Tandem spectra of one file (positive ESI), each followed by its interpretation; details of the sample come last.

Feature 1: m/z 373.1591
strong (>30%): 189.1348 253.1162 [C10H18N2NaO4+]
medium (5-30%): 129.1023 [C6H13N2O+] 130.0863 [C6H12NO2+] 143.0317 [C4H8NaO4+] 172.1084 210.0762 235.1057 [C10H16N2NaO3+] 254.1200 296.1132 [C14H18NO6+ loss of H8NNaO2] 320.1245 325.1400 338.1358
weak (<5%): 355.1855
Interpretation: Best ion formula, uncertain: C14H26N2NaO8+. Estimated probability 0.53. Elutes at 0.7 min.

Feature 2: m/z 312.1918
strong (>30%): 169.1337 [C9H17N2O+] 197.1286 [C10H17N2O2+] 215.1393 [C10H19N2O3+ loss of C5H7NO] 267.1342 [C13H19N2O4+ loss of C2H7N]
medium (5-30%): 116.0707 [C5H10NO2+] 136.0759 [C8H10NO+] 170.1371 180.0881 188.1072 [C12H14NO+] 213.1236 [C10H17N2O3+ loss of C5H9NO] 249.1237 [C13H17N2O3+ loss of C2H9NO] 295.1292 312.1921 [precursor]
weak (<5%): 182.0813 [C9H12NO3+]
Interpretation: [M+H]+ of C15H25N3O4; probably Val-pro-pro, CC(C)C(N)C(=O)N1CCCC1C(=O)N1CCCC1C(=O)O or a near isomer. This scan alone may not settle the call. Estimated probability 0.71. Elutes at 0.7 min.
Candidates for C15H25N3O4 [M+H]+, with the chance of each: Val-pro-pro, CC(C)C(N)C(=O)N1CCCC1C(=O)N1CCCC1C(=O)O (0.16) | none of these (0.84)

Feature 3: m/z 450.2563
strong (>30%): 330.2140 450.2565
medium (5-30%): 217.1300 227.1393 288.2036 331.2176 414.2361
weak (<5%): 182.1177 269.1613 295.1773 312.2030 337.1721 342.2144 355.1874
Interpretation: Formula: undetermined. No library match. Elutes at 0.7 min.

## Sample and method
Organism: Variovorax sp. YR266
MS platform: Q Exactive
Study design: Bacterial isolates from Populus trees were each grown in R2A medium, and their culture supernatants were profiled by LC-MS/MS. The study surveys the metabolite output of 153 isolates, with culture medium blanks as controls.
Sample metadata: material: culture supernatant; method: C18 reverse phase, positive mode, Q Exactive; extract: methanol-water (1:1); medium: R2A; strain: Variovorax sp. YR266
Study: Populus trees 153 microbial isolates
MassIVE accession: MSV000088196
